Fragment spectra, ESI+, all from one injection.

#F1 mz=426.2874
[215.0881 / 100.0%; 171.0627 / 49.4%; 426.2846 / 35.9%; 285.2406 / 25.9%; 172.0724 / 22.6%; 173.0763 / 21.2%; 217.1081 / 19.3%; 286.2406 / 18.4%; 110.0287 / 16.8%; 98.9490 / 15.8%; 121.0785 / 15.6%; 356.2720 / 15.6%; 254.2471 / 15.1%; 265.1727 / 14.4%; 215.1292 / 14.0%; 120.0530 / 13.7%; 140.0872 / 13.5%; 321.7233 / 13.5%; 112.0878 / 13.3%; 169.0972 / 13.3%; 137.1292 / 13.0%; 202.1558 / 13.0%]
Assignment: Not annotated. Observed at 5.6 min.

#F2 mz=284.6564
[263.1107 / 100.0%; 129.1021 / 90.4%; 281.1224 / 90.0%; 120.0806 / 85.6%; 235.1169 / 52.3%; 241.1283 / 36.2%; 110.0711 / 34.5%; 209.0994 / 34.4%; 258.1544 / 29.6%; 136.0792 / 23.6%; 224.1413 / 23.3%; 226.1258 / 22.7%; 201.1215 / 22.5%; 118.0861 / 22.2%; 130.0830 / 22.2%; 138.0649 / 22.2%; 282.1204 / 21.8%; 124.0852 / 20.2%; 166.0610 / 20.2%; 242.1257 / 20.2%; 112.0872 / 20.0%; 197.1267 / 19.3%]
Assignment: Unknown. Observed at 2.7 min.

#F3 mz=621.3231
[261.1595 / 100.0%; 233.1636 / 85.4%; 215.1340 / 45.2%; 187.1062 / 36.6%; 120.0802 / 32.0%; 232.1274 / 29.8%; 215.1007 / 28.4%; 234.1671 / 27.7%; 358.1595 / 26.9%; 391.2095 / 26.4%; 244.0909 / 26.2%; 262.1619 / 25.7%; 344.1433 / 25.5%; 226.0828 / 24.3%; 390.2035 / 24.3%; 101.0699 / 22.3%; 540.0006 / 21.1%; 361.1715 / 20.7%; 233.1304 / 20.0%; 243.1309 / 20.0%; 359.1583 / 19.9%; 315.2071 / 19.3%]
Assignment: Best ion formula, uncertain: C29H45N6O9+. Confidence 0.59. Observed at 3.3 min.
Annotated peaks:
  361.1715: C14H25N4O7+
  358.1595: C15H24N3O7+
  315.2071: C19H27N2O2+
  261.1595: C15H21N2O2+
  243.1309: C6H19N4O6+
  233.1636: C14H21N2O+
  226.0828: C9H12N3O4+
  215.1007: C7H13N5O3+•
  120.0802: C8H10N+
  101.0699: C4H9N2O+
Possible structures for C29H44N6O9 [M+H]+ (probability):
  CC(C)CC(NC(=O)C(NC(=O)C(N)CCC(=O)O)C(C)C)C(=O)NC(Cc1ccccc1)C(=O)NC(CC(N)=O)C(=O)O 0.10
  CC(C)CC(NC(=O)C(N)Cc1ccccc1)C(=O)NC(CC(=O)O)C(=O)NC(CCC(N)=O)C(=O)NC(C(=O)O)C(C)C 0.05
  not listed 0.85

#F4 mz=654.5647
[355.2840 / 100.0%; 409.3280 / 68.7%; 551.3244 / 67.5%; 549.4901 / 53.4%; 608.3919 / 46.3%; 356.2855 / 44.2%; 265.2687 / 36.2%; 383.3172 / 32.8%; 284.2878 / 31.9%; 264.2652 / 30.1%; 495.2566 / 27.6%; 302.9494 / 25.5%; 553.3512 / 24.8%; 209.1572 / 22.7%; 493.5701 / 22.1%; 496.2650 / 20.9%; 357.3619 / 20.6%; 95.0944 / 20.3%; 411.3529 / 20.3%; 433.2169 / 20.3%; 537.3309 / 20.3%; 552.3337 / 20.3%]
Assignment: Best ion formula, uncertain: C39H76NO6+. Much of the strong signal is not assigned to this ion. Observed at 10.3 min.

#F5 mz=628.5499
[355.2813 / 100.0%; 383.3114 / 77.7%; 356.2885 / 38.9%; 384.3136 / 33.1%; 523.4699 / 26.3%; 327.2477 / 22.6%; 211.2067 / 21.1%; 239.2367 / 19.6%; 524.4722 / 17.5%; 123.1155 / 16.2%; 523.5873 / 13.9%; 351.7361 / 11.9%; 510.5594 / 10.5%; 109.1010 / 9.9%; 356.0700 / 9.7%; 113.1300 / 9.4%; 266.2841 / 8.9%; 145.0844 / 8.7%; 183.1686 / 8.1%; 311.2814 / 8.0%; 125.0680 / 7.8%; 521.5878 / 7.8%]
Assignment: By mass alone: 109.1010 C8H13+. Observed at 10.2 min.

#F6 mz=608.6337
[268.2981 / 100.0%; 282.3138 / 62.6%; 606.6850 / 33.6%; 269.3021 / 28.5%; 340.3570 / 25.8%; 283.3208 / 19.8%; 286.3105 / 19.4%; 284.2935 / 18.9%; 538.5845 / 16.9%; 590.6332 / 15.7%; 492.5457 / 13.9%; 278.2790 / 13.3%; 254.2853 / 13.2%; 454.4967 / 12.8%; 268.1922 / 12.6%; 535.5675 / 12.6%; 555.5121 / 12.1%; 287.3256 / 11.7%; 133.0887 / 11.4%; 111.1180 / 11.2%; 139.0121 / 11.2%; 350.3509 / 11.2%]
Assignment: Best ion formula, uncertain: C40H82NO2+. Observed at 10.4 min.

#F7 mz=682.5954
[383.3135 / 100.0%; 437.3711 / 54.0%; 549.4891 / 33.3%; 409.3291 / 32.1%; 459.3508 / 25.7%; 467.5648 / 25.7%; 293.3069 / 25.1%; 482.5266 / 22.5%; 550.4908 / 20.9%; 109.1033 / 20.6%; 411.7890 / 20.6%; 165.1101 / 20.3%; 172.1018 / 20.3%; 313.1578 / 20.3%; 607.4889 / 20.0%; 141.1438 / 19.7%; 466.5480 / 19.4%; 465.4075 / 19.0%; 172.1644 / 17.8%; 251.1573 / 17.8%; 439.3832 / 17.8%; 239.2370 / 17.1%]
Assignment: Best ion formula, uncertain: C41H80NO6+. Observed at 12.2 min.

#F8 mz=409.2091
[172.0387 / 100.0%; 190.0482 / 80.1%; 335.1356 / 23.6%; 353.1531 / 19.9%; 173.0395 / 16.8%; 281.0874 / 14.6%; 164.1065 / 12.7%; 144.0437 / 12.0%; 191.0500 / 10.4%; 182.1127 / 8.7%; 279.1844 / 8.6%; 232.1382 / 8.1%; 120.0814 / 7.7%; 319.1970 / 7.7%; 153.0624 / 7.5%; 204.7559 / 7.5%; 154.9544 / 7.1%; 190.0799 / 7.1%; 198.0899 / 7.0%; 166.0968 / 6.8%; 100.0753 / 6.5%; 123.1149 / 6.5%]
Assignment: By mass alone: 166.0968 C8H12N3O+, 120.0814 C8H10N+. Observed at 5.2 min.

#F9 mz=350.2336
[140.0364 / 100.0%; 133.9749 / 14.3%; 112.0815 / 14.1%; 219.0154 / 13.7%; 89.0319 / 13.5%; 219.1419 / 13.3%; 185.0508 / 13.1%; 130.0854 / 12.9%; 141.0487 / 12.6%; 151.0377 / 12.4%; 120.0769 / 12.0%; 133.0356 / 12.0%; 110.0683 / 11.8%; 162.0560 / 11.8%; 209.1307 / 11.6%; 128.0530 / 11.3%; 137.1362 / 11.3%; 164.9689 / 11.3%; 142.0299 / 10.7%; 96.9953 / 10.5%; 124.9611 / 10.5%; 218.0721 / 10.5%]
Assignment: Best ion formula, uncertain: C20H32NO4+. Much of the strong signal is not assigned to this ion. Observed at 5.7 min.

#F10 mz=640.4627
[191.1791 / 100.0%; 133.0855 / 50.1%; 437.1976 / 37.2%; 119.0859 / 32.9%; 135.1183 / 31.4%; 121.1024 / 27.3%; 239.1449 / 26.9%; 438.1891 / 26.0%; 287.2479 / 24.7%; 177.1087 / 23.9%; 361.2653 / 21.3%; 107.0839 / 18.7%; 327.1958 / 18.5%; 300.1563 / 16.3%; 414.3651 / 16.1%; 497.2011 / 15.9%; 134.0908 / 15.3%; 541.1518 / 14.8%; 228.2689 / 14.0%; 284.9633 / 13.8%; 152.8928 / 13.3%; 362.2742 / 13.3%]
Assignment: By mass alone: 119.0859 C9H11+. Observed at 5.6 min.

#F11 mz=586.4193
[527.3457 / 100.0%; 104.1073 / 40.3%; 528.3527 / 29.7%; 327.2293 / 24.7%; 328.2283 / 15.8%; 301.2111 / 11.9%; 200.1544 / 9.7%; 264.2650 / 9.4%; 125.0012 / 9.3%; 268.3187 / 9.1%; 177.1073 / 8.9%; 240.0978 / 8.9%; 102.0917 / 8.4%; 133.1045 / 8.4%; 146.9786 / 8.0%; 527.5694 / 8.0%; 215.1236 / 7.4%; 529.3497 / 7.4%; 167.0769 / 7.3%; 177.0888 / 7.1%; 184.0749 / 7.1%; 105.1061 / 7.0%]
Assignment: A weak lead: LPC O-22:1, C30H62NO6P, [M+Na]+. Confidence 0.54. Observed at 8.2 min.
Annotated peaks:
  527.3457: C27H53NaO6P+
  327.2293: C15H36O5P+
  264.2650: C16H35NNa+
  104.1073: C5H14NO+
  102.0917: C5H12NO+

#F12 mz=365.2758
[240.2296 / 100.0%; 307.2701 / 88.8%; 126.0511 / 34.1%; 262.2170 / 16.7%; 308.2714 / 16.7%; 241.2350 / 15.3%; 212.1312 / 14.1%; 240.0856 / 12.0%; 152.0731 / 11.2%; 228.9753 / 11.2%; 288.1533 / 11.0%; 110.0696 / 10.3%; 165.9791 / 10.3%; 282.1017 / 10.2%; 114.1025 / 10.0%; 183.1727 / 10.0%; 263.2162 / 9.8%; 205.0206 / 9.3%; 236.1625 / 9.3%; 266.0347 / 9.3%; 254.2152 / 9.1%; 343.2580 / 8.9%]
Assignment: Ion formula C19H38N2NaO3+; adduct and structure open. Another ion of the same compound would help confirm this. Observed at 5.1 min.

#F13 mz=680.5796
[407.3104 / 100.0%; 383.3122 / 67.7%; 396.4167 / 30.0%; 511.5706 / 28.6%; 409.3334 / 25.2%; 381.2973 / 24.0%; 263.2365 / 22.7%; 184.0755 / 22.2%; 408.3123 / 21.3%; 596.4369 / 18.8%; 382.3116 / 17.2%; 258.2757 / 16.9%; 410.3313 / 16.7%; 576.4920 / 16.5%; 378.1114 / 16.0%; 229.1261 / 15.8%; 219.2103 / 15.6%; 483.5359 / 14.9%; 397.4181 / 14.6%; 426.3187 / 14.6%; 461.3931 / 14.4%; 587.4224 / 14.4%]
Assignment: Best ion formula, uncertain: C41H78NO6+. Much of the strong signal is not assigned to this ion. Observed at 10.3 min.

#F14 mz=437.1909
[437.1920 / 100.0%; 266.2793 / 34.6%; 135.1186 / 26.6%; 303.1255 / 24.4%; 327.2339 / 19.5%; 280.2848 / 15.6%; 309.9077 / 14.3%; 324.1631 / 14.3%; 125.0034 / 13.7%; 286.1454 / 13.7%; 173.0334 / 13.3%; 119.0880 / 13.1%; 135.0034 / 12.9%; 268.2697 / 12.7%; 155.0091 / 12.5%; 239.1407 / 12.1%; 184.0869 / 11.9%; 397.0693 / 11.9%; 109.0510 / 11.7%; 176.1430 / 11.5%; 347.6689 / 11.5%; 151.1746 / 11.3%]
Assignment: Best ion formula, uncertain: C24H30NaO6+. A better scan would help confirm this. Much of the strong signal is not assigned to this ion. Observed at 5.5 min.

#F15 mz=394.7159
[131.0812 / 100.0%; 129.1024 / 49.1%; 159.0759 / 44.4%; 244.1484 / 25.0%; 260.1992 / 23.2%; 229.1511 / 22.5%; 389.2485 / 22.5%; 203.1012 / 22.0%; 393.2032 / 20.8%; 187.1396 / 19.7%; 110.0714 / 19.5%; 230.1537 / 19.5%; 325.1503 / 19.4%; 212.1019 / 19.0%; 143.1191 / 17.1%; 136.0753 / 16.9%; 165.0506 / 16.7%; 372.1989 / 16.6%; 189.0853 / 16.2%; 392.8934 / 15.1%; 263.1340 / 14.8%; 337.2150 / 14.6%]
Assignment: By mass alone: 159.0759 C6H11N2O3+, 131.0812 C5H11N2O2+, 129.1024 C6H13N2O+. Observed at 2.7 min.

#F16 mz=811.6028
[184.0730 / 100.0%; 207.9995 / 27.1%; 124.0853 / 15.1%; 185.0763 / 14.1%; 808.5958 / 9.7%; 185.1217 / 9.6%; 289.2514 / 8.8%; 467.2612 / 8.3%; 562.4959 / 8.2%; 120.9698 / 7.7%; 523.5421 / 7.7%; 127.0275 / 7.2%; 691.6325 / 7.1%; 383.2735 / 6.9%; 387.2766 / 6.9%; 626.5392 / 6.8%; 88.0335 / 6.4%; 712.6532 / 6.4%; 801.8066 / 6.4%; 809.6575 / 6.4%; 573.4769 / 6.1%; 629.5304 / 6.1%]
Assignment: A weak lead: PC 38:4, C46H84NO8P, [M+H]+. The selected precursor is its M+1 isotope peak. Confidence 0.61. Observed at 10.6 min.

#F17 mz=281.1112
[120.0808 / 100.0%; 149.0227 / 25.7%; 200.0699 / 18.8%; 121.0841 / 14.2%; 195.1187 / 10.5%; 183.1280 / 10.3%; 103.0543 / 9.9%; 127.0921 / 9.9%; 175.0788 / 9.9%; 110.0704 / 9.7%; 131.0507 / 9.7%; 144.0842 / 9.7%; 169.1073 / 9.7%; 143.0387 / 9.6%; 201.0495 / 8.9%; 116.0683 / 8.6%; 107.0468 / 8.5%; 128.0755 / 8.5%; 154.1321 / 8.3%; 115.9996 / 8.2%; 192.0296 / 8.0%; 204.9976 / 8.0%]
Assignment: By mass alone: 120.0808 C8H10N+, 110.0704 C5H8N3+, 103.0543 C8H7+. Commonly read as 120.0808 (phenylalanine immonium), though other structures fit. Observed at 1.6 min.

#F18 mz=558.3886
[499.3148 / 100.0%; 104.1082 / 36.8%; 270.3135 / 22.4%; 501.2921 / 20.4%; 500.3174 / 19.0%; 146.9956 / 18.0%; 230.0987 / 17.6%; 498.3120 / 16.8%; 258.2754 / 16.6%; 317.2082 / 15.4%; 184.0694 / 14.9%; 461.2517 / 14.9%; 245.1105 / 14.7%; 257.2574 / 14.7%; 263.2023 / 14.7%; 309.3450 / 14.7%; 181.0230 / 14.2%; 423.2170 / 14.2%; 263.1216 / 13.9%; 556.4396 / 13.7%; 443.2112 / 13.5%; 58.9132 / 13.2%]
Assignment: Best ion formula, uncertain: C28H58NNaO6P+. Observed at 7.3 min.

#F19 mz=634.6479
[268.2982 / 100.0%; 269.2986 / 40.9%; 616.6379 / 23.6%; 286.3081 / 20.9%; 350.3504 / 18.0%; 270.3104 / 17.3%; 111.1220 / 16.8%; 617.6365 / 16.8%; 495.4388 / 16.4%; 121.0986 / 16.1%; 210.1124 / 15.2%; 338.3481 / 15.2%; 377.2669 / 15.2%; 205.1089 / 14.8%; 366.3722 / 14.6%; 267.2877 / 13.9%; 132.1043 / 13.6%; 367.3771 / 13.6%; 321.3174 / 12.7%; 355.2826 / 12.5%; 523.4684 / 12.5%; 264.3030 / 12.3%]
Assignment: Ion formula C42H84NO2+; adduct and structure open. Much of the strong signal is not assigned to this ion. Observed at 9.3 min.

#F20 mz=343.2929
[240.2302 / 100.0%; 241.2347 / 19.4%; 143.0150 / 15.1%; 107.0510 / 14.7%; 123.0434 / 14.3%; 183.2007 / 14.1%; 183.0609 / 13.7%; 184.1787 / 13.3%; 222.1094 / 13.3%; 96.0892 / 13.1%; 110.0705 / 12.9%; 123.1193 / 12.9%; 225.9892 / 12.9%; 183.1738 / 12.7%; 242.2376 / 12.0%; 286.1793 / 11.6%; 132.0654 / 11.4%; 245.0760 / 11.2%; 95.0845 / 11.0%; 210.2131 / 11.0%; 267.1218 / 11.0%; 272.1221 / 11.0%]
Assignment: By mass alone: 132.0654 C5H10NO3+, 110.0705 C5H8N3+. Observed at 4.4 min.

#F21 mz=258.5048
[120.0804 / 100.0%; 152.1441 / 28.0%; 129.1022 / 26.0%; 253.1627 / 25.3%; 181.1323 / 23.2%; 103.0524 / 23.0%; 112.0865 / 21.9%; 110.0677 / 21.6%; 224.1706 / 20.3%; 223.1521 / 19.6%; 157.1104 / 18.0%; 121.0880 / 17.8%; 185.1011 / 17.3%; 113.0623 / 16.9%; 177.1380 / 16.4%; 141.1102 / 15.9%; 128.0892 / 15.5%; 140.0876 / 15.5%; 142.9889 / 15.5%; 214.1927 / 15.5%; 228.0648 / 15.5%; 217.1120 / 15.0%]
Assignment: Not annotated. Observed at 3.4 min.

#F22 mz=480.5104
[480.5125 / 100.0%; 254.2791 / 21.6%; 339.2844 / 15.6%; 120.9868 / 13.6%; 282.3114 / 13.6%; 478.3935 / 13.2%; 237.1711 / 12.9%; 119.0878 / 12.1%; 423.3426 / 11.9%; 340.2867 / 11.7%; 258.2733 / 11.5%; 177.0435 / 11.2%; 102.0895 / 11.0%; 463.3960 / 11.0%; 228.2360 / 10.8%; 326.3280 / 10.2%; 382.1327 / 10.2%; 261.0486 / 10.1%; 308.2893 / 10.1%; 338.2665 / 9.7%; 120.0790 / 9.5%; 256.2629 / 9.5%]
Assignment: Best ion formula, uncertain: C32H66NO+. A better scan would help confirm this. Much of the strong signal is not assigned to this ion. Observed at 8.4 min.

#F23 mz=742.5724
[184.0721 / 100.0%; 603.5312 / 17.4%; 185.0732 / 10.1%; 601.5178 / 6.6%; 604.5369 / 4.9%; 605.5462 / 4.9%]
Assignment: Likely formula C42H80NO7P ([M+H]+, ion C42H81NO7P+). Likely class: Glycerophospholipids. Confidence 0.88. Observed at 7.2 min.
Annotated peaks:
  605.5462: C39H73O4+
  603.5312: C39H71O4+
  601.5178: C39H69O4+
  184.0721: C5H15NO4P+

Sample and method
Organism listed for the study: Pseudomonas aeruginosa group
Mass spectrometer: maXis
Run details: health: cystic fibrosis; material: sputum (uncultured)
Dataset: WinCF pH Experiments
